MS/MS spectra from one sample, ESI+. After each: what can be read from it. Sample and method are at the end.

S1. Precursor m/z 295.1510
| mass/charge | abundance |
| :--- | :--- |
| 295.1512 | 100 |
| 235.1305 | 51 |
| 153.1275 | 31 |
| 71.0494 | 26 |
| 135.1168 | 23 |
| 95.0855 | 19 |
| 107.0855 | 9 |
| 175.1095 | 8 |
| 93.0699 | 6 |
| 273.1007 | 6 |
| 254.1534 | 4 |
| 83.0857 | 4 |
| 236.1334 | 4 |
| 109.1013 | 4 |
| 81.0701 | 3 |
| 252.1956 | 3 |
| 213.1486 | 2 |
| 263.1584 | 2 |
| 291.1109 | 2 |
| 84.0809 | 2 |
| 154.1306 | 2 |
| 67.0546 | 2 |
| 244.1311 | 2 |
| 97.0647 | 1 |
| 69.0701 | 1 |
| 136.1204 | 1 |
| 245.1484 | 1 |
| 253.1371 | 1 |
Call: Ion C14H24NaO5+, likely [M+Na]+ of C14H24O5; structure open. This scan alone may not settle the call. RT = 4.5 min.
Peak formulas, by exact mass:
  71.0494 C4H7O+
  81.0701 C6H9+
  83.0857 C6H11+
  93.0699 C7H9+
  95.0855 C7H11+
  107.0855 C8H11+ loss of C6H13NaO5
  109.1013 C8H13+ loss of C6H11NaO5
  135.1168 C10H15+ loss of C4H9NaO5
  153.1275 C10H17O+ loss of C4H7NaO4
  175.1095 C10H16NaO+ loss of C4H8O4
  213.1486 C12H21O3+ loss of C2H3NaO2
  235.1305 C12H20NaO3+ loss of C2H4O2
  295.1512 precursor

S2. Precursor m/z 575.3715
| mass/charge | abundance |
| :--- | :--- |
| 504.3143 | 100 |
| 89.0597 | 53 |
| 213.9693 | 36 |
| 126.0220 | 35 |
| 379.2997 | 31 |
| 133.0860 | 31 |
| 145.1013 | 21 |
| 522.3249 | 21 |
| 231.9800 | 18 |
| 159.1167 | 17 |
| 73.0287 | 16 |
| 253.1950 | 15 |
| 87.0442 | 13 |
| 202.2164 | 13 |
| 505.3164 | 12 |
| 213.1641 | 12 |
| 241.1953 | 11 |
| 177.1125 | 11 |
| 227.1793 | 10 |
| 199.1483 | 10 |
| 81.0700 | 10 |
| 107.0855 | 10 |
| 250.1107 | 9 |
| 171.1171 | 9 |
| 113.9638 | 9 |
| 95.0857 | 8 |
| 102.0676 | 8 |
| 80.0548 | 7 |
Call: [M+NH4]+ of C29H51NO7S; a weak lead is CC(CCCC(C)C1CCC2C3C(O)CC4CC(O)CCC4(C)C3CC(O)C12C)C(=O)NCCS(=O)(=O)O or something close to it. RT = 4.6 min.
Peak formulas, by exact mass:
  73.0287 C3H5O2+
  81.0700 C6H9+
  87.0442 C4H7O2+
  95.0857 C7H11+
  107.0855 C8H11+
  113.9638 C3NO2S+
  126.0220 C2H8NO3S+
  145.1013 C11H13+
  159.1167 C12H15+
  171.1171 C13H15+
  199.1483 C15H19+
  202.2164 C12H28NO+
  213.1641 C16H21+
  227.1793 C17H23+
  241.1953 C18H25+
  250.1107 C10H20NO4S+
  253.1950 C19H25+
  504.3143 C29H46NO4S+ loss of H9NO3
  522.3249 C29H48NO5S+ loss of 2 H2O + NH3
Chance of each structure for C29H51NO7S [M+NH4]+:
  CC(CCCC(C)C1CCC2C3C(O)CC4CC(O)CCC4(C)C3CC(O)C12C)C(=O)NCCS(=O)(=O)O, p=0.21
  CC(CCCC(C)C1CCC2C3C(O)CC4CC(O)CC(O)C4(C)C3CCC12C)C(=O)NCCS(=O)(=O)O, p=0.04
  something else, p=0.75

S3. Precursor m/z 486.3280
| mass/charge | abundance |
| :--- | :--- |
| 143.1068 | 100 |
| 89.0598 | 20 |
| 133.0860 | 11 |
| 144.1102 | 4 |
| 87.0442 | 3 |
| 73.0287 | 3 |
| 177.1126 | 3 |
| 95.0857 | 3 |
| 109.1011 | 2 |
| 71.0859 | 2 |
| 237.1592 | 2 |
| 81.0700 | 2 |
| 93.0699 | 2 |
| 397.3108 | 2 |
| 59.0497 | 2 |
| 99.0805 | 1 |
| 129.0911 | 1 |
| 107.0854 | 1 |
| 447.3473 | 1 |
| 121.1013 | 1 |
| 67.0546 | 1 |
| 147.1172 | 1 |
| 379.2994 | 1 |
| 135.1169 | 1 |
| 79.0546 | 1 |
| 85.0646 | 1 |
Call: [M+NH4]+ of C22H44O10; best candidate, uncertain: CCCCCC(=O)OCCOCCOCCOCCOCCOCCOCCOCCO. RT = 4.5 min.
Peak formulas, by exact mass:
  89.0598 C4H9O2+
  143.1068 C8H15O2+
Chance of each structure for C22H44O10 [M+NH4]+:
  CCCCCC(=O)OCCOCCOCCOCCOCCOCCOCCOCCO, p=0.53
  something else, p=0.47

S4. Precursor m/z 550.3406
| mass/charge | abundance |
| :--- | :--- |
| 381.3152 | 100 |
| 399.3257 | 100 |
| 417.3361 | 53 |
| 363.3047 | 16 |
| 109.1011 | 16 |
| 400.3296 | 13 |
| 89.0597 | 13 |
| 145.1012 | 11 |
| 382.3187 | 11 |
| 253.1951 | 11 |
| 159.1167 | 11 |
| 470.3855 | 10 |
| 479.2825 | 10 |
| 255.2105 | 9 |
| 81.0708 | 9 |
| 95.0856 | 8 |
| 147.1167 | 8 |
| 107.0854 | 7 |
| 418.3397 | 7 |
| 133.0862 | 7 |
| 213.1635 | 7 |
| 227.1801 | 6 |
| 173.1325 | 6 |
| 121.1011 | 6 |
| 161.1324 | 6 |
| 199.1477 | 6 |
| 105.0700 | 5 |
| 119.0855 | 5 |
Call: Ion C27H52NO8S+, likely [M+NH4]+ of C27H48O8S; structure open. RT = 4.5 min

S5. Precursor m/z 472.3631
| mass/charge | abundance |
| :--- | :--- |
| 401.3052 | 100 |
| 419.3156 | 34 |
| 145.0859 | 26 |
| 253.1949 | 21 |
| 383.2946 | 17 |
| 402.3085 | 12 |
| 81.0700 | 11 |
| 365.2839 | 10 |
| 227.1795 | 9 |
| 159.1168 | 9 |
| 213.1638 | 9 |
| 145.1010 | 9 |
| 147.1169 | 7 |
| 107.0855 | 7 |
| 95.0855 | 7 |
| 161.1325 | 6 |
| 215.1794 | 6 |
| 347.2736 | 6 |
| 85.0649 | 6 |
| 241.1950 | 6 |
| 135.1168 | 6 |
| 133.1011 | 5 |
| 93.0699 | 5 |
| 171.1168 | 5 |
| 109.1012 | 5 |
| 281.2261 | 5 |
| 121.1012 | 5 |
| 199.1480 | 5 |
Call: Ion C26H50NO6+, likely [M+NH4]+ of C26H46O6; structure open. RT = 4.4 min.
Peak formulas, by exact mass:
  81.0700 C6H9+
  85.0649 C5H9O+
  93.0699 C7H9+
  95.0855 C7H11+
  107.0855 C8H11+
  109.1012 C8H13+
  121.1012 C9H13+
  135.1168 C10H15+
  145.0859 C7H13O3+
  145.1010 C11H13+
  147.1169 C11H15+
  159.1168 C12H15+
  161.1325 C12H17+
  171.1168 C13H15+
  199.1480 C15H19+
  213.1638 C16H21+
  215.1794 C16H23+
  227.1795 C17H23+
  241.1950 C18H25+
  253.1949 C19H25+
  383.2946 C26H39O2+ loss of H11NO4
  401.3052 C26H41O3+ loss of H9NO3
  419.3156 C26H43O4+ loss of 2 H2O + NH3
Chance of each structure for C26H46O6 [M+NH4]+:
  27-Norcholestanehexol, CC(CCC(O)C(O)CO)C1CCC2C3C(O)CC4CC(O)CCC4(C)C3CC(O)C12C, p=0.44
  something else, p=0.56

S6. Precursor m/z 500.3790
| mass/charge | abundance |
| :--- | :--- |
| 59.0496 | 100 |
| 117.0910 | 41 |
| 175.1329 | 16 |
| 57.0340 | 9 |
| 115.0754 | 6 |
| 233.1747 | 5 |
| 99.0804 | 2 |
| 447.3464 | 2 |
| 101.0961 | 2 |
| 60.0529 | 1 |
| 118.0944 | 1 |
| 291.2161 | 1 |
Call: [M+NH4]+ of C24H50O9, probably PPG (8), CC(O)COC(C)COC(C)COC(C)COC(C)COC(C)COC(C)COC(C)CO. RT = 4.6 min.
Peak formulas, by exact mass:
  57.0340 C3H5O+
  59.0496 C3H7O+
  115.0754 C6H11O2+
  117.0910 C6H13O2+
  175.1329 C9H19O3+
  233.1747 C12H25O4+
Chance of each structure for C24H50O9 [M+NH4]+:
  PPG (8), CC(O)COC(C)COC(C)COC(C)COC(C)COC(C)COC(C)COC(C)CO, p=0.72
  CC(O)COC(C)COC(C)COC(C)COCC(C)OCC(C)OCC(C)OCC(C)O, p=0.06
  something else, p=0.22

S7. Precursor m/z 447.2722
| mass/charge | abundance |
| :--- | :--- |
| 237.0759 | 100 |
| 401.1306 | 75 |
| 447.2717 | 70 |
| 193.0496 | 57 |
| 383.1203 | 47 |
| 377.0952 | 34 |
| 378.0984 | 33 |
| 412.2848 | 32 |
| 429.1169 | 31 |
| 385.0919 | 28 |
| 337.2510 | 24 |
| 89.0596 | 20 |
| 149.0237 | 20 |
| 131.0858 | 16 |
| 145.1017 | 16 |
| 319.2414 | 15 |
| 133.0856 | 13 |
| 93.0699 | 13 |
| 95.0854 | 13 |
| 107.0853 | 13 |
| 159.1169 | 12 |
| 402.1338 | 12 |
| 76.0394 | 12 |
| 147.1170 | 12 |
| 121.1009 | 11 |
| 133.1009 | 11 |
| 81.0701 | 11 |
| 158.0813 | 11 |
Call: Ion C24H40NaO6+, likely [M+Na]+ of C24H40O6; structure open. This scan alone may not settle the call. RT = 4.4 min.
Peak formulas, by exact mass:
  81.0701 C6H9+
  93.0699 C7H9+
  95.0854 C7H11+
  107.0853 C8H11+
  121.1009 C9H13+
  131.0858 C10H11+
  145.1017 C11H13+
  147.1170 C11H15+
  149.0237 C8H5O3+
  159.1169 C12H15+
  193.0496 C10H9O4+
  237.0759 C12H13O5+
  337.2510 C22H34NaO+ loss of C2H6O5
  447.2717 precursor

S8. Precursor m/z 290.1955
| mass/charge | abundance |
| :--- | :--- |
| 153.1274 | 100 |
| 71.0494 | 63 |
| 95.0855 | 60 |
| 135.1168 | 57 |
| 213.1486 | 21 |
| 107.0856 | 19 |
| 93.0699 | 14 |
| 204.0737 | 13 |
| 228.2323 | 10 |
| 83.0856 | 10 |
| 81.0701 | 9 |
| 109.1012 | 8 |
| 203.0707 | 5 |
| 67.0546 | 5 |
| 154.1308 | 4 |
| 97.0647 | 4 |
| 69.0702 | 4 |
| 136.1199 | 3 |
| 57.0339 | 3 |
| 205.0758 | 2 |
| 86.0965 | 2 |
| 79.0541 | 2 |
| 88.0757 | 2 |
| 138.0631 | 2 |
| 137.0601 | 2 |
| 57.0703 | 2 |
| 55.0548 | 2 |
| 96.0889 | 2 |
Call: Ion C14H28NO5+, likely [M+NH4]+ of C14H24O5; structure open. RT = 4.5 min.
Peak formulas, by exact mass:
  67.0546 C5H7+
  71.0494 C4H7O+
  81.0701 C6H9+
  83.0856 C6H11+
  93.0699 C7H9+ loss of C7H19NO5
  95.0855 C7H11+ loss of C7H17NO5
  107.0856 C8H11+ loss of C6H17NO5
  109.1012 C8H13+ loss of C6H15NO5
  135.1168 C10H15+ loss of C4H13NO5
  153.1274 C10H17O+ loss of C4H11NO4
  213.1486 C12H21O3+ loss of C2H7NO2

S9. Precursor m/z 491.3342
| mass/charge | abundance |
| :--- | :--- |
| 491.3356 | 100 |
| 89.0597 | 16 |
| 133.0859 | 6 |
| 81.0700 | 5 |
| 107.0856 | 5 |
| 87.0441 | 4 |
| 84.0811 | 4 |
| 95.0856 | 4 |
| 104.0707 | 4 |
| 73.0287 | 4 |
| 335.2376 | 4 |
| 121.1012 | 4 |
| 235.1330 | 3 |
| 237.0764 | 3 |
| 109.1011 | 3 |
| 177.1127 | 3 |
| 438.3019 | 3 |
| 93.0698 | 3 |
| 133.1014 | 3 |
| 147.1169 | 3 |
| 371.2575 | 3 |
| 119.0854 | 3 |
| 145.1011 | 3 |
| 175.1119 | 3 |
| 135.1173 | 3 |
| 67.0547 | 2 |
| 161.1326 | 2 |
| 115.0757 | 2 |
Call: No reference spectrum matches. Formula: undetermined. Small ions: 161.1326 C12H17+, 147.1169 C11H15+, 145.1011 C11H13+, 135.1173 C10H15+, 121.1012 C9H13+, 119.0854 C9H11+, 115.0757 C6H11O2+, 109.1011 C8H13+, 107.0856 C8H11+, 104.0707 C4H10NO2+, 95.0856 C7H11+, 93.0698 C7H9+, 89.0597 C4H9O2+, 87.0441 C4H7O2+, 84.0811 C5H10N+, 81.0700 C6H9+, 73.0287 C3H5O2+, 67.0547 C5H7+. RT = 4.5 min

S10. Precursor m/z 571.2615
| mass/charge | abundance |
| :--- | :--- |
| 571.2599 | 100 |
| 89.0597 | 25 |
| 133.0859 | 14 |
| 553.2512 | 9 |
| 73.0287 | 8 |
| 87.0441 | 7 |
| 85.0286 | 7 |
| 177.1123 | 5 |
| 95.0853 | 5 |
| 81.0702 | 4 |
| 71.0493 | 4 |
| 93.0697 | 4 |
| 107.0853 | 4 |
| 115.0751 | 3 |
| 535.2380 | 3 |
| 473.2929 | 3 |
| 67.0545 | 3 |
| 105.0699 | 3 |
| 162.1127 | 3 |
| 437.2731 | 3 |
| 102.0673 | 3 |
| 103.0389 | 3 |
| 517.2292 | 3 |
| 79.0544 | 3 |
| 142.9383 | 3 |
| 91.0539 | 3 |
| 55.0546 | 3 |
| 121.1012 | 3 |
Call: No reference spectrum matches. Formula candidates: C24H43O15+ 0.75; C25H39N4O11+ 0.09. Top candidate: [M+H]+ of C24H42O15. Assuming C24H43O15+: main product ions: 553.2512 C24H41O14+, 535.2380 C24H39O13+, 517.2292 C24H37O12+, 437.2731 C21H41O9+, 177.1123 C8H17O4+, 121.1012 C9H13+, 115.0751 C6H11O2+, 107.0853 C8H11+, 105.0699 C8H9+, 103.0389 C4H7O3+, 95.0853 C7H11+, 93.0697 C7H9+, 91.0539 C7H7+, 89.0597 C4H9O2+, 87.0441 C4H7O2+, 85.0286 C4H5O2+, 81.0702 C6H9+, 79.0544 C6H7+, 73.0287 C3H5O2+, 71.0493 C4H7O+, 67.0545 C5H7+, 55.0546 C4H7+. Neutral losses: H2O to 553.2512, 3 H2O to 517.2292. RT = 4.5 min

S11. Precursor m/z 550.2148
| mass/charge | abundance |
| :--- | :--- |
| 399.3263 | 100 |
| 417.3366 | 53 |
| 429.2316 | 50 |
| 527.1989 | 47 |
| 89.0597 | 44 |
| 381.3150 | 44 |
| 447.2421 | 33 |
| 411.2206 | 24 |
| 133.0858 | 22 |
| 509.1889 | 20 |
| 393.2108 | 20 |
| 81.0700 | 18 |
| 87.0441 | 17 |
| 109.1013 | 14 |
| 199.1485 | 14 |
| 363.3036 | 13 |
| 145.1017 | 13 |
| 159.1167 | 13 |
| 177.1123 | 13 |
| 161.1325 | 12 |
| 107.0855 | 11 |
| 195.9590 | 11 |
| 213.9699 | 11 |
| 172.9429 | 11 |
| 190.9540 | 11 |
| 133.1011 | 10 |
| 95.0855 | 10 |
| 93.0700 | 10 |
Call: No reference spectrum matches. Formula: undetermined. Small ions: 161.1325 C12H17+, 159.1167 C12H15+, 145.1017 C11H13+, 109.1013 C8H13+, 107.0855 C8H11+, 95.0855 C7H11+, 93.0700 C7H9+, 89.0597 C4H9O2+, 87.0441 C4H7O2+, 81.0700 C6H9+. RT = 4.5 min

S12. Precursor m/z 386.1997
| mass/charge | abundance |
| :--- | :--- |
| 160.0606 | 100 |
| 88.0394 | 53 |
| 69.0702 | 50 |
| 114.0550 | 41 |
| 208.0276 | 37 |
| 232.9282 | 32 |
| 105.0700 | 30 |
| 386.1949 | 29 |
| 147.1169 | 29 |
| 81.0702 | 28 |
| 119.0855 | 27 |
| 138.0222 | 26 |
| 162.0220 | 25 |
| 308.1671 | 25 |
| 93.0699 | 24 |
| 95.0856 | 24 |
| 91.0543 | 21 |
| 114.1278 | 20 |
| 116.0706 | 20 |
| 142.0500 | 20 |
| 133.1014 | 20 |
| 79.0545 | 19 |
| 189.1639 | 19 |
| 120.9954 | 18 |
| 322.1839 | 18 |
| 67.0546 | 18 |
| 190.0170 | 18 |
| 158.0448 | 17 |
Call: Best ion formula, uncertain: C19H32NO5S+. RT = 4.5 min.
Peak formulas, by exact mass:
  67.0546 C5H7+
  69.0702 C5H9+
  79.0545 C6H7+
  81.0702 C6H9+
  88.0394 C3H6NO2+
  91.0543 C7H7+
  93.0699 C7H9+
  95.0856 C7H11+
  105.0700 C8H9+
  114.0550 C5H8NO2+
  114.1278 C7H16N+
  116.0706 C5H10NO2+
  119.0855 C9H11+
  120.9954 C3H5O3S+
  138.0222 C3H8NO3S+
  142.0500 C6H8NO3+
  147.1169 C11H15+
  158.0448 C6H8NO4+
  160.0606 C6H10NO4+
  162.0220 C5H8NO3S+
  189.1639 C14H21+ loss of C5H11NO5S
  190.0170 C6H8NO4S+ loss of C13H24O
  208.0276 C6H10NO5S+ loss of C13H22
  308.1671 C17H26NO2S+ loss of C2H6O3
  322.1839 C18H28NO2S+ loss of CH2O2 + H2O

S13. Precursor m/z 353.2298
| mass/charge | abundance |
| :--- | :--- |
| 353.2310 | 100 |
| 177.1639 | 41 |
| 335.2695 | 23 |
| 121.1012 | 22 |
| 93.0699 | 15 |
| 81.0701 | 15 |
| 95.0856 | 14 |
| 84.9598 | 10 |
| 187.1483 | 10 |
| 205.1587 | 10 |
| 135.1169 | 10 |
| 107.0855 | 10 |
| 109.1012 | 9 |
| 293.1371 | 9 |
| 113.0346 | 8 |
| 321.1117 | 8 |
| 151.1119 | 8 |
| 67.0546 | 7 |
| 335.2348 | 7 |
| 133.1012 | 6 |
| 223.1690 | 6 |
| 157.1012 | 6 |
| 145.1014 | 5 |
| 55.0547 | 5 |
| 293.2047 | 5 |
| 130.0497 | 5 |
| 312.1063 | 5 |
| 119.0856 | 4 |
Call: Composition C18H34NaO5+; not identified further. This scan alone may not settle the call. RT = 4.4 min.
Peak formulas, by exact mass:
  55.0547 C4H7+
  67.0546 C5H7+
  81.0701 C6H9+
  93.0699 C7H9+
  95.0856 C7H11+
  107.0855 C8H11+
  109.1012 C8H13+
  119.0856 C9H11+
  121.1012 C9H13+
  135.1169 C10H15+
  145.1014 C11H13+
  151.1119 C10H15O+
  157.1012 C12H13+ loss of C6H21NaO5
  177.1639 C13H21+ loss of C5H13NaO5
  187.1483 C14H19+ loss of C4H15NaO5
  223.1690 C14H23O2+ loss of C4H11NaO3
  353.2310 precursor

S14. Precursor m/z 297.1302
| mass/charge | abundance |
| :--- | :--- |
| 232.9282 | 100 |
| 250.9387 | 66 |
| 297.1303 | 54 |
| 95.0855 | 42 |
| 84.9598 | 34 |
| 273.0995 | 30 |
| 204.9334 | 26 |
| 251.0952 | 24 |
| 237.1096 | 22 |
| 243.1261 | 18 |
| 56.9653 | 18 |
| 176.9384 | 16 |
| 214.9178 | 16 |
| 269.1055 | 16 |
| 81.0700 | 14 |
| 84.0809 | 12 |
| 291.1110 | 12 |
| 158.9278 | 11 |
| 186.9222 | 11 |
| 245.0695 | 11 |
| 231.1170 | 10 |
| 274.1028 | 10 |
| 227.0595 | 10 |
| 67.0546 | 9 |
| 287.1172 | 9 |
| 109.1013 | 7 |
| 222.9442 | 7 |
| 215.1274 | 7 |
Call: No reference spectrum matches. Formula: undetermined. Neutral losses: C2H4O2 to 237.1096. Small ions: 109.1013 C8H13+, 95.0855 C7H11+, 84.0809 C5H10N+, 81.0700 C6H9+, 67.0546 C5H7+. RT = 4.5 min

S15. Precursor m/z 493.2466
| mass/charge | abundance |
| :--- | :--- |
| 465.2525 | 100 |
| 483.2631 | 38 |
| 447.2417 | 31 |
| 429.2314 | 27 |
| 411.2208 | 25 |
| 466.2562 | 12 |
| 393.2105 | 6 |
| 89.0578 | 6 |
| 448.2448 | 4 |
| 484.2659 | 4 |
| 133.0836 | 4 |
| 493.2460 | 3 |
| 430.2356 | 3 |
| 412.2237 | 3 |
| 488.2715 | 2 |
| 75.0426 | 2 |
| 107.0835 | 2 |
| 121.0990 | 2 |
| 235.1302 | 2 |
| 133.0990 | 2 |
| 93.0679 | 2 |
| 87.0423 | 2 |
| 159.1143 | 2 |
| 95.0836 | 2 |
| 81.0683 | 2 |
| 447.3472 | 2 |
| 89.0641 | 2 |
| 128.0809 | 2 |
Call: Best ion formula, uncertain: C22H38NO11+. The selected precursor is its M+1 isotope peak. RT = 4.5 min

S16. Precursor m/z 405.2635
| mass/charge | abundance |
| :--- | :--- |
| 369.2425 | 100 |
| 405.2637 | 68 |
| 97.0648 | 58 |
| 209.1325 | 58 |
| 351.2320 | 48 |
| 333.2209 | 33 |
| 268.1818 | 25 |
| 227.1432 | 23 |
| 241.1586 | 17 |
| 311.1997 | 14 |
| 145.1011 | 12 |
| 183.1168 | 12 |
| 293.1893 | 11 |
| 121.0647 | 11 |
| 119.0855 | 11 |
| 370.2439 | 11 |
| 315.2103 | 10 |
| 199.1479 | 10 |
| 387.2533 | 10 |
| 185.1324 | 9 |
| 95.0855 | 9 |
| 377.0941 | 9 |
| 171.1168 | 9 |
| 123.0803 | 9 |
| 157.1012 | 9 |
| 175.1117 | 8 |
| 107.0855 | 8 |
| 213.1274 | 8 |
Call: [M+H]+ of C24H36O5; a weak lead is 7alpha,12alpha-dihydroxy-3-oxochol-4-en-24-oate, CC(CCC(=O)O)C1CCC2C3C(O)CC4=CC(=O)CCC4(C)C3CC(O)C12C or something close to it. RT = 4.4 min.
Peak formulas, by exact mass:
  95.0855 C7H11+
  97.0648 C6H9O+
  107.0855 C8H11+
  119.0855 C9H11+
  121.0647 C8H9O+
  123.0803 C8H11O+
  145.1011 C11H13+
  157.1012 C12H13+
  171.1168 C13H15+
  175.1117 C12H15O+
  183.1168 C14H15+
  185.1324 C14H17+
  199.1479 C15H19+
  209.1325 C16H17+ loss of C8H20O5
  213.1274 C15H17O+ loss of C9H20O4
  227.1432 C16H19O+ loss of C8H18O4
  241.1586 C17H21O+ loss of C7H16O4
  268.1818 C19H24O+•
  293.1893 C21H25O+ loss of C3H12O4
  311.1997 C21H27O2+ loss of C3H10O3
  315.2103 C24H27+ loss of H10O5
  333.2209 C24H29O+ loss of H8O4
  351.2320 C24H31O2+ loss of 3 H2O
  369.2425 C24H33O3+ loss of 2 H2O
  387.2533 C24H35O4+ loss of H2O
  405.2637 precursor
Chance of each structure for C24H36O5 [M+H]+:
  7alpha,12alpha-dihydroxy-3-oxochol-4-en-24-oate, CC(CCC(=O)O)C1CCC2C3C(O)CC4=CC(=O)CCC4(C)C3CC(O)C12C, p=0.36
  3alpha,12alpha-Dihydroxy-6-oxo-5beta-chol-7-en-24-oic Acid, CC(CCC(=O)O)C1CCC2C3=CC(=O)C4CC(O)CCC4(C)C3CC(O)C21C, p=0.12
  something else, p=0.52

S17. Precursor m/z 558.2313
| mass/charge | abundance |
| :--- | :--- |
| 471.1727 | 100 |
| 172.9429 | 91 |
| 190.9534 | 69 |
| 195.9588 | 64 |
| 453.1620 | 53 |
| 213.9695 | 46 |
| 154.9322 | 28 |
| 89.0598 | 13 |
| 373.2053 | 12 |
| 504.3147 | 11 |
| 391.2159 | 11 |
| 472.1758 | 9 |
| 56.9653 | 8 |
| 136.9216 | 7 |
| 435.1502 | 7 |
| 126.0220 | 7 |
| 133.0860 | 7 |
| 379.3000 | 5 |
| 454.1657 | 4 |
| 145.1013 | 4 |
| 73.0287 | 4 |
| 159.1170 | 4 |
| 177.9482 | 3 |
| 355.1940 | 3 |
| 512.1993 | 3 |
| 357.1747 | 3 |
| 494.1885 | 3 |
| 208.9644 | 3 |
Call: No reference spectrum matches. Formula: undetermined. Small ions: 89.0598 C4H9O2+. RT = 4.6 min

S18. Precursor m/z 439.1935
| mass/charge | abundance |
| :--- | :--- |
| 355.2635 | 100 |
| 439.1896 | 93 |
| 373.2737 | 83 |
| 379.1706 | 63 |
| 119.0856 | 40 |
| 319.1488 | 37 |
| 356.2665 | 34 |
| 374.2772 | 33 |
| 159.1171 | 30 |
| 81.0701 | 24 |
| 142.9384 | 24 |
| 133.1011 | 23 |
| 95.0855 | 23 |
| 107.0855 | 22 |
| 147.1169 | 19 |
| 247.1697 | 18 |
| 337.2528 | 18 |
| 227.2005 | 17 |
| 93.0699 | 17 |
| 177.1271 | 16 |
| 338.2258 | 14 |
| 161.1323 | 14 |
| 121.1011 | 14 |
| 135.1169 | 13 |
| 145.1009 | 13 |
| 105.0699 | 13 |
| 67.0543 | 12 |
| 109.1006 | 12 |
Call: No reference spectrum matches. Formula: undetermined. Small ions: 161.1323 C12H17+, 159.1171 C12H15+, 147.1169 C11H15+, 145.1009 C11H13+, 135.1169 C10H15+, 121.1011 C9H13+, 119.0856 C9H11+, 109.1006 C8H13+, 107.0855 C8H11+, 105.0699 C8H9+, 95.0855 C7H11+, 93.0699 C7H9+, 81.0701 C6H9+, 67.0543 C5H7+. RT = 4.5 min

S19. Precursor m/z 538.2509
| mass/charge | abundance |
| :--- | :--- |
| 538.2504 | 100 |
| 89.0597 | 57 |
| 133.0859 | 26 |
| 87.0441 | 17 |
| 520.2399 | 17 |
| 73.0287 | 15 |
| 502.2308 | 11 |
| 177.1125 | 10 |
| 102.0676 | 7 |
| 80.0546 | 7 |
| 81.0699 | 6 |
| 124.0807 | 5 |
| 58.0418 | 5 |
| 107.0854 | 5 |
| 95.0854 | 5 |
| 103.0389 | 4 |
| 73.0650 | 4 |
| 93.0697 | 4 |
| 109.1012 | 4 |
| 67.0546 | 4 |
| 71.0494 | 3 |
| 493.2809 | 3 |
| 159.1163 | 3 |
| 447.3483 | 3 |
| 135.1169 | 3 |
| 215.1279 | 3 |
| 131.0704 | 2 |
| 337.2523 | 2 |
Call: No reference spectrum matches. Formula: undetermined. Neutral losses: H2O to 520.2399, 2 H2O to 502.2308. Small ions: 159.1163 C12H15+, 135.1169 C10H15+, 109.1012 C8H13+, 107.0854 C8H11+, 103.0389 C4H7O3+, 95.0854 C7H11+, 93.0697 C7H9+, 89.0597 C4H9O2+, 87.0441 C4H7O2+, 81.0699 C6H9+, 73.0650 C4H9O+, 73.0287 C3H5O2+, 71.0494 C4H7O+, 67.0546 C5H7+. RT = 4.4 min

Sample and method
Sample origin: Homo sapiens
Instrument: Q Exactive
Study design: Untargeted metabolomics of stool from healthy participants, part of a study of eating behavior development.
Material: stool
Method: C18 RP-UHPLC, Q Exactive, positive mode
Clinical group: healthy
Extract: ethanol-water (9:1)
Data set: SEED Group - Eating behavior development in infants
